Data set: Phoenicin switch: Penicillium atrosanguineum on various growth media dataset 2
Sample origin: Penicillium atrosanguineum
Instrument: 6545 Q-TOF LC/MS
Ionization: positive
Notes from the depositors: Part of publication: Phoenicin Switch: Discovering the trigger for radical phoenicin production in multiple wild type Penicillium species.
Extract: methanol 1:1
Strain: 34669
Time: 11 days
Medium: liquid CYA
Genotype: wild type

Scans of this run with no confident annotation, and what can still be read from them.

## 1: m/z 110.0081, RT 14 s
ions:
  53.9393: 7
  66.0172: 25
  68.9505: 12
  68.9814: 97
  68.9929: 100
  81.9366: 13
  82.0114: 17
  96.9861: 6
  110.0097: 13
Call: Likely inorganic or metal-containing ion. A better scan would help confirm this. (p = 0.78)

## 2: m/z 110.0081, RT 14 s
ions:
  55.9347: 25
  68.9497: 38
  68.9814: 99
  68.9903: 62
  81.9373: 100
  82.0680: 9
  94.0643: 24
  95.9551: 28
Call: Likely inorganic or metal-containing ion. A better scan would help confirm this. (p = 0.76)

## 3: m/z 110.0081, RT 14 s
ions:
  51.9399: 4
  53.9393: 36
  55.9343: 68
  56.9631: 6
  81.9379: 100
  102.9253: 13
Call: Likely inorganic or metal-containing ion. (p = 0.80)

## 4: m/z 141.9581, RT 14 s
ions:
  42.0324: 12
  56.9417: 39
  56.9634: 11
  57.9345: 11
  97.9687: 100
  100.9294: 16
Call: Likely inorganic or metal-containing ion. (p = 0.80)

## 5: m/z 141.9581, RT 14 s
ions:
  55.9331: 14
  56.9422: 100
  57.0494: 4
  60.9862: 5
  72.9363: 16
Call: Likely inorganic or metal-containing ion. (p = 0.80)

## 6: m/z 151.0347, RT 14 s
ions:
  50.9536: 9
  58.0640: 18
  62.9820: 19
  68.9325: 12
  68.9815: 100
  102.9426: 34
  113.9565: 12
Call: Likely inorganic or metal-containing ion. A better scan would help confirm this. (p = 0.73)

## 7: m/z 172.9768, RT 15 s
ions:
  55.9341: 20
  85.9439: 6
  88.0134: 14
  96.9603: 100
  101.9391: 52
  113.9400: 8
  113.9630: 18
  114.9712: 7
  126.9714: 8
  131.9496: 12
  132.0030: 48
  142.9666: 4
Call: Likely inorganic or metal-containing ion. (p = 0.80)

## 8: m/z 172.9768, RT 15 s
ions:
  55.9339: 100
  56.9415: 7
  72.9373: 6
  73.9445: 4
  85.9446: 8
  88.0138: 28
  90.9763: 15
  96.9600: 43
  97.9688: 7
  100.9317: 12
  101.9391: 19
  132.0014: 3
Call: Likely inorganic or metal-containing ion. (p = 0.80)
